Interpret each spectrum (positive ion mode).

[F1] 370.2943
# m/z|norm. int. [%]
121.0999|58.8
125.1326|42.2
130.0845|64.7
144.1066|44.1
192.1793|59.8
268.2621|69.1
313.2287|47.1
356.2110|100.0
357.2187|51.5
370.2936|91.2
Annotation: Tentative composition C21H40NO4+. Much of the strong signal is not assigned to this ion. Eluted at 312 s.

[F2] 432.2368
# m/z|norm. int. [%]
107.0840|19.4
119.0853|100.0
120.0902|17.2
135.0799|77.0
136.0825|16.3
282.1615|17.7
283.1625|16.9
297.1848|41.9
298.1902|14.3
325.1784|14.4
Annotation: By mass alone: 119.0853 C9H11+. Eluted at 319 s.

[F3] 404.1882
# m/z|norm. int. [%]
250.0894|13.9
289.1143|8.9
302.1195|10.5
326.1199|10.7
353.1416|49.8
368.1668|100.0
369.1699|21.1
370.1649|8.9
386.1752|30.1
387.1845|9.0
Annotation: Precursor loses H2O to 386.1752, 2 H2O to 368.1668. Eluted at 311 s.

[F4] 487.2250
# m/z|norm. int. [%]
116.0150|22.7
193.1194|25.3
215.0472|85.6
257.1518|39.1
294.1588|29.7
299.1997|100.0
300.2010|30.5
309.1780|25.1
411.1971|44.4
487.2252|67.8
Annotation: No confident match or formula. Eluted at 317 s.

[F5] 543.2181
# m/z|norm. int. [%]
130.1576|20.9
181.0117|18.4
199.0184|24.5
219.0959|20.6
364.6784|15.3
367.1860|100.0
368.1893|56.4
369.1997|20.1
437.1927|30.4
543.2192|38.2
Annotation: Tentative composition C27H36NaO10+. Estimated probability 0.80. Eluted at 310 s.
Peak formulas, by exact mass: 181.0117 C8H5O5+; 367.1860 C21H28NaO4+; 369.1997 C21H30NaO4+

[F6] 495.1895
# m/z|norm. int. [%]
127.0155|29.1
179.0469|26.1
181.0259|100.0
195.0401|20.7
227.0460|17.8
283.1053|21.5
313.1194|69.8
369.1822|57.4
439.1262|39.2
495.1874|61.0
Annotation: Precursor loses C4H8 to 439.1262. Eluted at 322 s.

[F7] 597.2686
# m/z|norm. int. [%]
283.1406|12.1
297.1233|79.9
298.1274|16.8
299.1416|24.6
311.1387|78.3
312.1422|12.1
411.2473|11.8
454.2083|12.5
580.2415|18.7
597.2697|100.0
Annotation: C34H37N4O6+; most likely C34H36N4O6 as [M+H]+. No structure assigned. Likely class: Tetrapyrroles and derivatives. This scan alone may not settle the call. Estimated probability 0.85. Eluted at 299 s.
Peak formulas, by exact mass: 297.1233 C17H17N2O3+; 299.1416 C22H19O+; 311.1387 C18H19N2O3+; 454.2083 C28H28N3O3+; 580.2415 C34H34N3O6+ (loss of NH3); 597.2697 C34H37N4O6+ (precursor)

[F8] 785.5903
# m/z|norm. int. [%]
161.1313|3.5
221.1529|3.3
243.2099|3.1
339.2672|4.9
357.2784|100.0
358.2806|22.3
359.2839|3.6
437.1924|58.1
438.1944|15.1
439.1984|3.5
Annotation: Tentative composition C48H81O8+. Estimated probability 0.59. Eluted at 316 s.
Peak formulas, by exact mass: 339.2672 C24H35O+; 357.2784 C24H37O2+
Structure candidates for C24H40O4 [2M+H]+, most likely first: Hyodeoxycholic acid, CC(CCC(=O)O)C1CCC2C3CC(O)C4CC(O)CCC4(C)C3CCC12C (24%); ChenoDeoxyCholic acid, CC(CCC(=O)O)C1CCC2C3C(O)CC4CC(O)CCC4(C)C3CCC12C (6%); Deoxycholic acid, CC(CCC(=O)O)C1CCC2C3CCC4CC(O)CCC4(C)C3CC(O)C12C (5%); 1beta,3alpha-Dihydroxy-5beta-cholan-24-oic Acid, CC(CCC(=O)O)C1CCC2C3CCC4CC(O)CC(O)C4(C)C3CCC12C (3%); CC(CCC(=O)O)C1CCC2C3CCC4CC(O)CCC4(C)C3C(O)CC12C (3%); none of these (59%)

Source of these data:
Source: Homo sapiens
Mass spectrometer: maXis
Preparation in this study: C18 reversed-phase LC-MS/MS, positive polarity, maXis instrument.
Method: C18 LC-MS/MS, positive mode, maXis
Material: stool
Clinical group: inflammatory bowel disease
Dataset: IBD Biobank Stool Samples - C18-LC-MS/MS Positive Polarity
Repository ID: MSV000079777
